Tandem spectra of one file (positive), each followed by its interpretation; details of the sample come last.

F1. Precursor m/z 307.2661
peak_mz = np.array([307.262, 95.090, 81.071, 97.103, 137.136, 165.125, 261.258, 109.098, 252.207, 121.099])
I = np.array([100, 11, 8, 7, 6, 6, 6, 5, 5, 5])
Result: Tentative composition C20H35O2+. This scan alone may not settle the call. Eluted at 7.6 min.

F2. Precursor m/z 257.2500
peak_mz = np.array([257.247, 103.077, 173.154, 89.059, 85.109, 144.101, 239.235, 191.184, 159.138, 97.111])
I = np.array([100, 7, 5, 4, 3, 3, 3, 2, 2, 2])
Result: Composition C16H33O2+; not identified further. This scan alone may not settle the call. Eluted at 7.7 min.

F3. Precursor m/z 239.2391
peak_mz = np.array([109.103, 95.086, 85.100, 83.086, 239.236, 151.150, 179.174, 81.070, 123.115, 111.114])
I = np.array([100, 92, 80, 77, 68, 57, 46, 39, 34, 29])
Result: Likely formula C16H32O2 ([M+H-H2O]+, ion C16H31O+). Likely class: Fatty Acyls. This scan alone may not settle the call. Eluted at 7.7 min.
Chance of each structure for C16H32O2 [M+H-H2O]+: 42% Palmitic acid, CCCCCCCCCCCCCCCC(=O)O | 3% 2,3-dimethyltetradecanoic acid, CCCCCCCCCCCC(C)C(C)C(=O)O | 55% not listed
Assigned peaks: 81.070 C6H9+ loss of C10H22O | 83.086 C6H11+ loss of C10H20O | 85.100 C6H13+ loss of C10H18O | 95.086 C7H11+ loss of C9H20O | 123.115 C9H15+ loss of C7H16O | 151.150 C11H19+ loss of C5H12O | 239.236 C16H31O+ precursor

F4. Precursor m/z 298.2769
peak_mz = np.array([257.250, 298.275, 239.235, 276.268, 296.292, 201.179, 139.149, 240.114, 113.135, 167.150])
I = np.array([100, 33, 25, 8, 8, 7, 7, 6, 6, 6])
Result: Tentative composition C18H36NO2+. This scan alone may not settle the call. Eluted at 7.7 min.
Assigned peaks: 139.149 C10H19+ loss of C8H17NO2 | 239.235 C16H31O+ loss of C2H5NO | 257.250 C16H33O2+ loss of C2H3N | 298.275 C18H36NO2+ precursor

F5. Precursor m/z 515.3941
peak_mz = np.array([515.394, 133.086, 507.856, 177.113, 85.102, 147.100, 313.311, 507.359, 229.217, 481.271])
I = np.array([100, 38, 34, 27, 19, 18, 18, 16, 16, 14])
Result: Likely formula C27H56O7 ([M+Na]+, ion C27H56NaO7+). Another ion of the same compound would help confirm this. Eluted at 7.7 min.
Assigned peaks: 85.102 C6H13+ | 147.100 C7H15O3+ | 229.217 C14H29O2+ | 313.311 C20H41O2+ | 515.394 C27H56NaO7+ precursor

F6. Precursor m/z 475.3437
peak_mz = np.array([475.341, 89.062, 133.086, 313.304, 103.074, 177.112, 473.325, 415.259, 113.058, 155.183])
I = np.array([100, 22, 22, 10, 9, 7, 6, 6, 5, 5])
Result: Tentative composition C27H48NaO5+. Another ion of the same compound would help confirm this. Eluted at 7.8 min.

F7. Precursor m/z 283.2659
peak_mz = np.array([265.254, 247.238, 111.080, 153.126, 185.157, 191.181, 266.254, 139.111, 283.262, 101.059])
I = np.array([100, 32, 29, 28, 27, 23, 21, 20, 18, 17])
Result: Tentative composition C18H35O2+. This scan alone may not settle the call. Eluted at 7.8 min.
Assigned peaks: 101.059 C5H9O2+ loss of C13H26 | 111.080 C7H11O+ loss of C11H24O | 139.111 C9H15O+ loss of C9H20O | 153.126 C10H17O+ loss of C8H18O | 265.254 C18H33O+ loss of H2O | 283.262 C18H35O2+ precursor

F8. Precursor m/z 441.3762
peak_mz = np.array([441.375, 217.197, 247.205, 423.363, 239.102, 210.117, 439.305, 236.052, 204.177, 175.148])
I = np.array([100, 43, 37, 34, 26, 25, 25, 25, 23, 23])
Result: Composition C30H49O2+; not identified further. This scan alone may not settle the call. Eluted at 7.8 min.

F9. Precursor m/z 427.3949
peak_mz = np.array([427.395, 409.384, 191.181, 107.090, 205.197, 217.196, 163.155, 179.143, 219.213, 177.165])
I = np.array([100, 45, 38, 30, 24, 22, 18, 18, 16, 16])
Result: Tentative composition C30H51O+. Eluted at 7.9 min.

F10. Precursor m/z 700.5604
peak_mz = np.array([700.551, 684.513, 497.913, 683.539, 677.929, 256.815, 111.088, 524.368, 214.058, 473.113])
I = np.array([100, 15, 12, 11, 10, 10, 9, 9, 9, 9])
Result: Tentative composition C36H78NO11+. This scan alone may not settle the call. Eluted at 7.9 min.

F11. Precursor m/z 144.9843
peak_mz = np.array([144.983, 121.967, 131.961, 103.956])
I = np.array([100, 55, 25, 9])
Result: Reads as chromium adduct ion (CrC2H7NO3+). Eluted at 7.9 min.

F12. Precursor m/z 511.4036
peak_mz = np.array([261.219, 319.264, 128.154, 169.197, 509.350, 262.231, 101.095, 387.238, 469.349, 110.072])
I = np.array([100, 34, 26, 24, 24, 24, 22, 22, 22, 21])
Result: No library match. No confident formula. Low-mass fragments fit 169.197 C12H25+. Eluted at 8.0 min.

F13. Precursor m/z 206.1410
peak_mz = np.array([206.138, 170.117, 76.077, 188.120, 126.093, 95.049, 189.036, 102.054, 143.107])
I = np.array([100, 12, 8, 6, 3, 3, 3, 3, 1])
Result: Likely formula C9H19NO4 ([M+H]+, ion C9H20NO4+). Eluted at 8.0 min.
Chance of each structure for C9H19NO4 [M+H]+: 12% Dexpanthenol, CC(C)(CO)C(O)C(=O)NCCCO | 88% not listed
Assigned peaks: 76.077 C3H10NO+ loss of C6H10O3 | 95.049 C6H7O+ loss of C3H13NO3 | 102.054 C4H8NO2+ loss of C5H12O2 | 126.093 C7H12NO+ loss of C2H8O3 | 143.107 C8H15O2+ loss of CH5NO2 | 170.117 C9H16NO2+ loss of 2 H2O | 206.138 C9H20NO4+ precursor

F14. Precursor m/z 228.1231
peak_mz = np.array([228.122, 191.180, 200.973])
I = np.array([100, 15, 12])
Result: Tentative composition C9H19NNaO4+. Another ion of the same compound would help confirm this. Eluted at 8.0 min.

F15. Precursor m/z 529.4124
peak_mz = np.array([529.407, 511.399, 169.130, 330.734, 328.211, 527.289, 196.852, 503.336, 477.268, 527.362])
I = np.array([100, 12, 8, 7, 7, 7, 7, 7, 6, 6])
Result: Composition C28H58NaO7+; not identified further. Another ion of the same compound would help confirm this. Eluted at 8.0 min.

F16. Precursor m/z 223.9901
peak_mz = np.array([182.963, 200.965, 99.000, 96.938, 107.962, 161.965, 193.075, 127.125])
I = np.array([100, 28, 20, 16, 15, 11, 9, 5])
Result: Reads as inorganic or metal-containing ion. This scan alone may not settle the call. Eluted at 8.1 min.

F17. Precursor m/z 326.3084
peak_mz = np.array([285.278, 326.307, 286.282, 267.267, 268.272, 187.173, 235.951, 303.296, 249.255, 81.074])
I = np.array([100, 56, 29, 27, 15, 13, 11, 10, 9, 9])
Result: Composition C20H40NO2+; not identified further. This scan alone may not settle the call. Eluted at 8.2 min.
Assigned peaks: 249.255 C18H33+ loss of C2H7NO2 | 267.267 C18H35O+ loss of C2H5NO | 285.278 C18H37O2+ loss of C2H3N | 326.307 C20H40NO2+ precursor

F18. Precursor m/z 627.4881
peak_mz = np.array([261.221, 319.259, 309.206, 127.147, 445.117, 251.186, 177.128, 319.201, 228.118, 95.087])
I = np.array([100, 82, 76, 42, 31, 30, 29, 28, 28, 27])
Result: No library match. No confident formula. Low-mass fragments fit 127.147 C9H19+, 95.087 C7H11+. Eluted at 8.3 min.

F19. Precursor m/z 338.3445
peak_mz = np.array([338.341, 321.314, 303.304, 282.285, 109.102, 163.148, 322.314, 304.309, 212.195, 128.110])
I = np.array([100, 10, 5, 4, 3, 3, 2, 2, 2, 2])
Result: Tentative composition C22H44NO+. Eluted at 8.4 min.
Assigned peaks: 109.102 C8H13+ | 163.148 C12H19+ loss of C10H25NO | 303.304 C22H39+ loss of H2O + NH3 | 321.314 C22H41O+ loss of NH3 | 322.314 C21H40NO+ loss of CH4 | 338.341 C22H44NO+ precursor

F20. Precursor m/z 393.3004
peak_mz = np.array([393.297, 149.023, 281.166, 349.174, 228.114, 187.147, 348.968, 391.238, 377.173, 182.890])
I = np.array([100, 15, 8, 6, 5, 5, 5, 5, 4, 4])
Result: Tentative composition C24H41O4+. This scan alone may not settle the call. Eluted at 8.4 min.

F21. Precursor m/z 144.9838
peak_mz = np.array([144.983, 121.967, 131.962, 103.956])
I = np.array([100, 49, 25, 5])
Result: Reads as chromium adduct ion (CrC2H7NO3+). Eluted at 8.5 min.

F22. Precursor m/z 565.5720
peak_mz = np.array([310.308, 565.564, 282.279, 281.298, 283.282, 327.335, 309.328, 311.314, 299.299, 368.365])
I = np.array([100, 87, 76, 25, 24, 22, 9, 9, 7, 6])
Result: Tentatively N-[2-(hexadecanoylamino)ethyl]octadecanamide, CCCCCCCCCCCCCCCCCC(=O)NCCNC(=O)CCCCCCCCCCCCCCC or a related isomer (C36H72N2O2, [M+H]+). This scan alone may not settle the call. Eluted at 8.5 min.
Chance of each structure for C36H72N2O2 [M+H]+: 65% N-[2-(hexadecanoylamino)ethyl]octadecanamide, CCCCCCCCCCCCCCCCCC(=O)NCCNC(=O)CCCCCCCCCCCCCCC | 35% not listed
Assigned peaks: 282.279 C18H36NO+ | 309.328 C20H41N2+ | 310.308 C20H40NO+ | 327.335 C20H43N2O+ | 565.564 C36H73N2O2+ precursor

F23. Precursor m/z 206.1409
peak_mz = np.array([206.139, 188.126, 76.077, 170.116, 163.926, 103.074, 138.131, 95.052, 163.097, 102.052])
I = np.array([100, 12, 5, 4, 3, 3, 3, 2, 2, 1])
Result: Tentative composition C9H20NO4+. This scan alone may not settle the call. Eluted at 8.5 min.

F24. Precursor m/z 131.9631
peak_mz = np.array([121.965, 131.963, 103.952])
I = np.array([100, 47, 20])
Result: Reads as inorganic or metal-containing ion. This scan alone may not settle the call. Eluted at 8.7 min.

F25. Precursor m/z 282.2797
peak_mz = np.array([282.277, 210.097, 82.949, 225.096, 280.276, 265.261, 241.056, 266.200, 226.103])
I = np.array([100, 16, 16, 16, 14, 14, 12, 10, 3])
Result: Tentative composition C18H36NO+. Eluted at 8.7 min.

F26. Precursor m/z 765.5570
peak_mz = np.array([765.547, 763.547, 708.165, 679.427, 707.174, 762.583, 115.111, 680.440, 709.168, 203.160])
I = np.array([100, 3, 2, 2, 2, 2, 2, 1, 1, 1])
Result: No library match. No confident formula. Eluted at 8.7 min.

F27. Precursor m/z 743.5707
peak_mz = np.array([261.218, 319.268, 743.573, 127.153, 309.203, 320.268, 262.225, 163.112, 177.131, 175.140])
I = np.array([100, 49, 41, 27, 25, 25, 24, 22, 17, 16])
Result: Tentatively the lipid PE O-36:4 (C41H76NO7P, [M+NH4]+). Eluted at 8.7 min.
Assigned peaks: 163.112 C11H15O+ | 261.218 C13H29N2O3+ | 743.573 C41H80N2O7P+ precursor

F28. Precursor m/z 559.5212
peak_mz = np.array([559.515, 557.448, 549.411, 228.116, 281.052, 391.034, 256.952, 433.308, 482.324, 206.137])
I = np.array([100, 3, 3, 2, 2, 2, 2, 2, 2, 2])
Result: Tentative composition C34H68N2NaO2+. Another ion of the same compound would help confirm this. Eluted at 8.8 min.

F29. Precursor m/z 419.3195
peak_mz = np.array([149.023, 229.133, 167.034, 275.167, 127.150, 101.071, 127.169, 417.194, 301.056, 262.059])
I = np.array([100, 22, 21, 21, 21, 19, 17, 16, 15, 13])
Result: Likely formula C26H42O4 ([M+H]+, ion C26H43O4+). This scan alone may not settle the call. Eluted at 8.8 min.
Chance of each structure for C26H42O4 [M+H]+: 17% Diisononyl phthalate, CC(C)CCCCCCOC(=O)c1ccccc1C(=O)OCCCCCCC(C)C | 4% Octyl decyl phthalate, CCCCCCCCCCOC(=O)c1ccccc1C(=O)OCCCCCCCC | 3% bis(4,5-dimethylheptyl) benzene-1,2-dicarboxylate, CCC(C)C(C)CCCOC(=O)c1ccccc1C(=O)OCCCC(C)C(C)CC | 3% bis(2-ethylheptyl) benzene-1,2-dicarboxylate, CCCCCC(CC)COC(=O)c1ccccc1C(=O)OCC(CC)CCCCC | 73% not listed
Assigned peaks: 127.150 C9H19+ | 149.023 C8H5O3+ | 167.034 C8H7O4+

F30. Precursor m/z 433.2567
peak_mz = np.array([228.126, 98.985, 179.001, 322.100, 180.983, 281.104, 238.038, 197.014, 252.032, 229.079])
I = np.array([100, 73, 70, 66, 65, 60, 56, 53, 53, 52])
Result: Tentative composition C18H38N2NaO8+. Another ion of the same compound would help confirm this. Eluted at 8.8 min.

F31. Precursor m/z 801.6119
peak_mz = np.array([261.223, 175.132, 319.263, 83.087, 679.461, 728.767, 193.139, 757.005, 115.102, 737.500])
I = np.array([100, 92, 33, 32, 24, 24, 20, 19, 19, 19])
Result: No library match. No confident formula. Low-mass fragments fit 83.087 C6H11+. Eluted at 8.9 min.

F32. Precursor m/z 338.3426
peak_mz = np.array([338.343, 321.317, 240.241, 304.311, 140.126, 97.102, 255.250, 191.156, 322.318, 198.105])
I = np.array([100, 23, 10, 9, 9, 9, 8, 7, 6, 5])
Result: Tentative composition C22H44NO+. Eluted at 8.9 min.

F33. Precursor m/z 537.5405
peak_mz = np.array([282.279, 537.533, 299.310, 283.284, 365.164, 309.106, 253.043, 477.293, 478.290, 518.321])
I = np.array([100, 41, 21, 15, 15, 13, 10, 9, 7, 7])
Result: Tentatively N-[2-(hexadecanoylamino)ethyl]hexadecanamide, CCCCCCCCCCCCCCCC(=O)NCCNC(=O)CCCCCCCCCCCCCCC or a related isomer (C34H68N2O2, [M+H]+). Likely class: Fatty Acyls. This scan alone may not settle the call. Eluted at 8.9 min.
Chance of each structure for C34H68N2O2 [M+H]+: 57% N-[2-(hexadecanoylamino)ethyl]hexadecanamide, CCCCCCCCCCCCCCCC(=O)NCCNC(=O)CCCCCCCCCCCCCCC | 43% not listed
Assigned peaks: 282.279 C18H36NO+ | 537.533 C34H69N2O2+ precursor

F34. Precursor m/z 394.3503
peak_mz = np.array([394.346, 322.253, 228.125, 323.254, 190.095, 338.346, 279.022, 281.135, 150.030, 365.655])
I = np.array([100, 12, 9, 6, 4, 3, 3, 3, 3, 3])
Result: Tentative composition C28H44N+. This scan alone may not settle the call. Eluted at 9.1 min.

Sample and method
Species: Homo sapiens
Instrument: maXis
Preparation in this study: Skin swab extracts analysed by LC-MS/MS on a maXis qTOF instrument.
Material: skin swab extract
Title: skin swabs
